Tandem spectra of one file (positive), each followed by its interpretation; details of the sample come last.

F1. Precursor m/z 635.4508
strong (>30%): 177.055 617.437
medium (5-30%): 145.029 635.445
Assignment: Tentatively COc1cc(C=CC(=O)OCCCCCCCCCCCCCCCCCCCCCCCC(=O)OCC(O)CO)ccc1O or a related isomer (C37H62O8, [M+H]+). Likely class: Cinnamic acids and derivatives. Elutes at 574 s.
Structure candidates for C37H62O8 [M+H]+, most likely first: 0.36 COc1cc(C=CC(=O)OCCCCCCCCCCCCCCCCCCCCCCCC(=O)OCC(O)CO)ccc1O; 0.04 COc1cc(C=CC(=O)OCC(O)COC(=O)CCCCCCCCCCCCCCCCCCCCCCCO)ccc1O (in silico); 0.60 none of these
Peak formulas, by exact mass: 145.029 C9H5O2+; 177.055 C10H9O3+

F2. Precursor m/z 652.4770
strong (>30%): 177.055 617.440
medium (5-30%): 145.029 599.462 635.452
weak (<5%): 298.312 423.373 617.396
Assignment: Tentatively COc1cc(C=CC(=O)OCCCCCCCCCCCCCCCCCCCCCCCC(=O)OCC(O)CO)ccc1O or a related isomer (C37H62O8, [M+NH4]+). Likely class: Cinnamic acids and derivatives. Elutes at 574 s.
Structure candidates for C37H62O8 [M+NH4]+, most likely first: 0.23 COc1cc(C=CC(=O)OCCCCCCCCCCCCCCCCCCCCCCCC(=O)OCC(O)CO)ccc1O; 0.07 COc1cc(C=CC(=O)OCC(O)COC(=O)CCCCCCCCCCCCCCCCCCCCCCCO)ccc1O (in silico); 0.70 none of these
Peak formulas, by exact mass: 145.029 C9H5O2+; 177.055 C10H9O3+; 617.440 C37H61O7+ (loss of H2O + NH3); 635.452 C37H63O8+ (loss of NH3)

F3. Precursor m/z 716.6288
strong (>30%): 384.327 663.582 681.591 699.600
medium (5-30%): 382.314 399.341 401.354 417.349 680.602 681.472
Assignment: Precursor loses NH3 to 699.600, H2O + NH3 to 681.591. Elutes at 574 s.

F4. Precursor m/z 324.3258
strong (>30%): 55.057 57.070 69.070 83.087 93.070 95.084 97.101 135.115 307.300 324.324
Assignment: A weak lead: FA 21:1 amide, C21H41NO, [M+H]+. Elutes at 574 s.
Peak formulas, by exact mass: 57.070 C4H9+; 69.070 C5H9+; 83.087 C6H11+; 93.070 C7H9+; 97.101 C7H13+; 307.300 C21H39O+ (loss of NH3); 324.324 C21H42NO+ precursor

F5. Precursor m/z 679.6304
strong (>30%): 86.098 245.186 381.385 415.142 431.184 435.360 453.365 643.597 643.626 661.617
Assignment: Precursor loses H2O to 661.617. Low-mass fragments fit 86.098 C5H12N+. Often a marker: 86.098 (leucine or isoleucine immonium); isomers are possible. Elutes at 574 s.

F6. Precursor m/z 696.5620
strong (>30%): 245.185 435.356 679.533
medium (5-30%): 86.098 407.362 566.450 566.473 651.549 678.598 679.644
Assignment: Ion C38H74N5O6+, likely [M+NH4]+ of C38H70N4O6; structure open. Elutes at 574 s.
Structure candidates for C38H70N4O6 [M+NH4]+, most likely first: 0.08 CCCCCCCCCCCC1CC(=O)NC(CC(C)C)C(=O)NC(CC(C)C)C(=O)NC(CC(C)C)C(=O)NC(CC(C)C)C(=O)O1 (in silico); 0.04 CC(C)CCCCCCCCC1CC(=O)NC(CC(C)C)C(=O)NC(CC(C)C)C(=O)NC(CC(C)C)C(=O)NC(CC(C)C)C(=O)O1 (in silico); 0.88 none of these
Peak formulas, by exact mass: 86.098 C5H12N+; 566.450 C32H60N3O5+; 566.473 C36H60N3O2+; 651.549 C37H71N4O5+ (loss of CH3NO); 679.533 C38H71N4O6+ (loss of NH3)

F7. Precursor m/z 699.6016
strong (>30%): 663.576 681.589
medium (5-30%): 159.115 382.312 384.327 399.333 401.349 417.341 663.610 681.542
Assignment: Ranked ion formulas (unconfirmed): C39H79N4O6+ 0.09. Precursor loses H2O to 681.589. Elutes at 574 s.

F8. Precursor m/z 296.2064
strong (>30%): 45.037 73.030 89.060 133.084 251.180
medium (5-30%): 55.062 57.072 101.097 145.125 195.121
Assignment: Low-mass fragments fit 89.060 C4H9O2+, 73.030 C3H5O2+. Often a marker: 89.060 (polyethylene glycol unit); isomers are possible. Elutes at 576 s.

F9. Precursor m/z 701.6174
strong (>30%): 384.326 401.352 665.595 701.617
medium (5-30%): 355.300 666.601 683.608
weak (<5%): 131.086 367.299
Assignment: Tentatively CCCCCCC(O)CCCCCCCCCCC(=O)NCc1cccc(CNC(=O)CCCCCCCCCCC(O)CCCCCC)c1 or a related isomer (C44H80N2O4, [M+H]+). Likely class: Fatty Acyls. Elutes at 576 s.
Structure candidates for C44H80N2O4 [M+H]+, most likely first: 0.55 CCCCCCC(O)CCCCCCCCCCC(=O)NCc1cccc(CNC(=O)CCCCCCCCCCC(O)CCCCCC)c1; 0.05 CCCCCCC(O)CCCCCCCCCCC(=O)NCc1ccc(CNC(=O)CCCCCCCCCCC(O)CCCCCC)cc1; 0.40 none of these
Peak formulas, by exact mass: 384.326 C26H42NO+; 401.352 C26H45N2O+; 665.595 C44H77N2O2+ (loss of 2 H2O); 683.608 C44H79N2O3+ (loss of H2O); 701.617 C44H81N2O4+ precursor

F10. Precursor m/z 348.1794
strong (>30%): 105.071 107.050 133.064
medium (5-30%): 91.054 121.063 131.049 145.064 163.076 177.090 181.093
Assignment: Ion C19H26NO5+, likely [M+NH4]+ of C19H22O5; structure open. Elutes at 576 s.
Structure candidates for C19H22O5 [M+NH4]+, most likely first: 0.13 OCC(O)COc1ccc(Cc2ccc(OCC3CO3)cc2)cc1; 0.06 OCC(O)COc1ccccc1Cc1ccccc1OCC1CO1; 0.05 OCC(O)COc1ccccc1Cc1ccc(OCC2CO2)cc1; 0.76 none of these
Peak formulas, by exact mass: 91.054 C7H7+; 105.071 C8H9+; 107.050 C7H7O+; 131.049 C9H7O+; 133.064 C9H9O+; 145.064 C10H9O+; 163.076 C10H11O2+

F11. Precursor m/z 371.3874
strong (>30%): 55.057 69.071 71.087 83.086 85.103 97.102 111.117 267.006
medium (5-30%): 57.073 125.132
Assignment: Ion C24H51O2+, likely [M+H]+ of C24H50O2; structure open. Elutes at 576 s.
Structure candidates for C24H50O2 [M+H]+, most likely first: 0.08 tetracosane-1,14-diol, CCCCCCCCCCC(O)CCCCCCCCCCCCCO; 0.05 tetracosane-1,15-diol, CCCCCCCCCC(O)CCCCCCCCCCCCCCO; 0.04 1,24-Tetracosanediol, OCCCCCCCCCCCCCCCCCCCCCCCCO; 0.04 tetracosane-1,12-diol, CCCCCCCCCCCCC(O)CCCCCCCCCCCO; 0.79 none of these
Peak formulas, by exact mass: 69.071 C5H9+; 71.087 C5H11+; 83.086 C6H11+; 97.102 C7H13+; 111.117 C8H15+; 125.132 C9H17+

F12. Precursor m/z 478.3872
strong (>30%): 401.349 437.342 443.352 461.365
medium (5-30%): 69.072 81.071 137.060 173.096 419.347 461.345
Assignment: Tentative composition C29H52NO4+. This scan alone may not settle the call. Elutes at 578 s.
Peak formulas, by exact mass: 81.071 C6H9+; 137.060 C8H9O2+; 173.096 C12H13O+; 443.352 C29H47O3+ (loss of H2O + NH3); 461.365 C29H49O4+ (loss of NH3)

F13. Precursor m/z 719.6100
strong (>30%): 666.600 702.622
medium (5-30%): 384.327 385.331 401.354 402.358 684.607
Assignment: Tentative composition C42H84KN2O4+. Another ion of the same compound would help confirm this. Elutes at 578 s.

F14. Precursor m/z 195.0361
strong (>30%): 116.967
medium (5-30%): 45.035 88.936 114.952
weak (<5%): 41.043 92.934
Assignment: Reads as inorganic or metal-containing ion. Elutes at 579 s.

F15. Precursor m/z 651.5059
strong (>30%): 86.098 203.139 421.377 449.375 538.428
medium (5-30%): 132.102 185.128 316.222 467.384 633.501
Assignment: Ion C36H67N4O6+, likely [M+H]+ of C36H66N4O6; structure open. Likely class: Carboxylic acids and derivatives. Elutes at 579 s.
Peak formulas, by exact mass: 86.098 C5H12N+; 132.102 C6H14NO2+; 185.128 C9H17N2O2+; 203.139 C9H19N2O3+; 316.222 C15H30N3O4+; 633.501 C36H65N4O5+ (loss of H2O)

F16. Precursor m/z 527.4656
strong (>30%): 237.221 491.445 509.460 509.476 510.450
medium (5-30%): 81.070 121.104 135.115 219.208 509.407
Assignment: Tentative composition C32H63O5+. Elutes at 580 s.
Structure candidates for C32H62O5 [M+H]+, most likely first: 0.39 16-(16-hydroxyhexadecanoyloxy)hexadecanoic acid, O=C(O)CCCCCCCCCCCCCCCOC(=O)CCCCCCCCCCCCCCCO; 0.05 16-hydroxyhexadecanoyl 16-hydroxyhexadecanoate, O=C(CCCCCCCCCCCCCCCO)OC(=O)CCCCCCCCCCCCCCCO; 0.56 none of these
Peak formulas, by exact mass: 81.070 C6H9+; 237.221 C16H29O+; 491.445 C32H59O3+ (loss of 2 H2O); 509.460 C32H61O4+ (loss of H2O)

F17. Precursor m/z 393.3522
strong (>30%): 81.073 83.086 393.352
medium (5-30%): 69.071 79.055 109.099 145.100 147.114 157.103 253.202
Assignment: Tentative composition C29H45+. Elutes at 581 s.
Structure candidates, most likely first: 0.08 7alpha-Hydroxystigmasterol, CCC(C=CC(C)C1CCC2C3C(O)C=C4CC(O)CCC4(C)C3CCC12C)C(C)C as [M+H-2H2O]+; 0.05 CCC(C=CC(C)C1CCC2C3C=CC4=CC=CCC4(C)C3CCC12C)C(C)C as [M+H]+; 0.05 CCC(C=CC(C)C1CCC2C3CC=C4CC(O)CC(O)C4(C)C3CCC12C)C(C)C as [M+H-2H2O]+; 0.82 none of these
Peak formulas, by exact mass: 69.071 C5H9+; 79.055 C6H7+; 83.086 C6H11+; 145.100 C11H13+; 157.103 C12H13+; 393.352 C29H45+ precursor

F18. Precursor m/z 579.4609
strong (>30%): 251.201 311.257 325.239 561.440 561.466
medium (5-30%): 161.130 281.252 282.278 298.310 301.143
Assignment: Tentative composition C35H63O6+. This scan alone may not settle the call. Elutes at 581 s.

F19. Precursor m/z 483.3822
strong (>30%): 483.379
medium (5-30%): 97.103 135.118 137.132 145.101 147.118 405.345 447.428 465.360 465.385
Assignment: Low-mass fragments fit 147.118 C11H15+, 135.118 C10H15+. Elutes at 582 s.

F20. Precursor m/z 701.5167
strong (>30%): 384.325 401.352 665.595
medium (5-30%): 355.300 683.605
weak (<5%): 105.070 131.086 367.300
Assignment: Tentative composition C38H70N4NaO6+. Another ion of the same compound would help confirm this. Elutes at 582 s.

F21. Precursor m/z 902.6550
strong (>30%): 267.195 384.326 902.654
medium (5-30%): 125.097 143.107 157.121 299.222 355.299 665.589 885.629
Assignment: Precursor loses NH3 to 885.629. Elutes at 582 s.

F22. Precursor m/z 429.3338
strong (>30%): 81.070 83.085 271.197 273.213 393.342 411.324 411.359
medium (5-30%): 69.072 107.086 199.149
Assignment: Precursor loses H2O to 411.324. Low-mass fragments fit 83.085 C6H11+, 81.070 C6H9+, 69.072 C5H9+. Elutes at 583 s.

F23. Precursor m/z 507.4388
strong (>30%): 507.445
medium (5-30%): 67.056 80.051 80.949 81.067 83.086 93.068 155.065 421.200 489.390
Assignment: Low-mass fragments fit 83.086 C6H11+, 80.051 C5H6N+, 67.056 C5H7+. Elutes at 583 s.

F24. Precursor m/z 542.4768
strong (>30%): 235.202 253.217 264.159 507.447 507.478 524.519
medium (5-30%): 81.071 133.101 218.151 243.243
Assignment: Low-mass fragments fit 81.071 C6H9+. Elutes at 583 s.

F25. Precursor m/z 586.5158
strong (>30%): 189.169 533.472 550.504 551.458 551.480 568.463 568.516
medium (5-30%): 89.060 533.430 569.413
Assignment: Precursor loses H2O + NH3 to 551.480. Low-mass fragments fit 89.060 C4H9O2+. Often a marker: 89.060 (polyethylene glycol unit); isomers are possible. Elutes at 583 s.

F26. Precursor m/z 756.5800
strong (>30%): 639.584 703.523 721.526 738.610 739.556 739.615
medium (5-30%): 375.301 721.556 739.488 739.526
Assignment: Precursor loses NH3 to 739.556. Elutes at 583 s.

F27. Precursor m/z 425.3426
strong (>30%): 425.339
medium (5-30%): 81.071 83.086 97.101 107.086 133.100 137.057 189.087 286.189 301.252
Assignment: Tentative composition C29H45O2+. Elutes at 584 s.
Peak formulas, by exact mass: 81.071 C6H9+; 83.086 C6H11+; 97.101 C7H13+; 107.086 C8H11+; 301.252 C21H33O+; 425.339 C29H45O2+ precursor

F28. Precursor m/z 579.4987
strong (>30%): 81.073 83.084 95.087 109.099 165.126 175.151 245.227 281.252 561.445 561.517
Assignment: Tentative composition C36H67O5+. Elutes at 584 s.

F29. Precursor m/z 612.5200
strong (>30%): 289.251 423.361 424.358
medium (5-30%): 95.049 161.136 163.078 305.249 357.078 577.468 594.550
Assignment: Tentative composition C36H70NO6+. Elutes at 585 s.
Peak formulas, by exact mass: 95.049 C6H7O+; 289.251 C20H33O+; 305.249 C20H33O2+

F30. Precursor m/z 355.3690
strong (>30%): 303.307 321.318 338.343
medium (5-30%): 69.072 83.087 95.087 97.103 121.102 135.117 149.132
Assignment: Tentative composition C22H47N2O+. Elutes at 586 s.
Peak formulas, by exact mass: 83.087 C6H11+; 95.087 C7H11+; 97.103 C7H13+; 121.102 C9H13+; 135.117 C10H15+; 149.132 C11H17+; 338.343 C22H44NO+ (loss of NH3)

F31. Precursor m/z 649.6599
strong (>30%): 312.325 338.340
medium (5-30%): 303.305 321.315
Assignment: Tentative composition C42H85N2O2+. Elutes at 588 s.
Peak formulas, by exact mass: 303.305 C22H39+; 312.325 C20H42NO+; 321.315 C22H41O+; 338.340 C22H44NO+

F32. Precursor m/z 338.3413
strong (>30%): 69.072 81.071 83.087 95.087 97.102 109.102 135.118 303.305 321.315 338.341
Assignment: A weak lead: FA 22:1 amide, C22H43NO, [M+H]+. Elutes at 588 s.
Peak formulas, by exact mass: 81.071 C6H9+; 83.087 C6H11+; 95.087 C7H11+; 97.102 C7H13+; 109.102 C8H13+; 135.118 C10H15+; 303.305 C22H39+ (loss of H2O + NH3); 321.315 C22H41O+ (loss of NH3); 338.341 C22H44NO+ precursor

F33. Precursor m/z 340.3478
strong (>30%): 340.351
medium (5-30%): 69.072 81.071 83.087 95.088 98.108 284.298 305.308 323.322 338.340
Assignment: Tentative composition C22H44NO+. What was isolated is the M+2 isotope of that ion. Elutes at 588 s.

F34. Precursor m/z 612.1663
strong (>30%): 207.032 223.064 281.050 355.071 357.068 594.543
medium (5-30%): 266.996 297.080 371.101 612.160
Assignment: Not annotated. Elutes at 589 s.

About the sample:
Source given for the study: unidentified soil organisms
Mass spectrometer: TripleTOF 5600
This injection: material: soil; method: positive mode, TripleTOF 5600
Title: Nitrogen deposition soil samples
Repository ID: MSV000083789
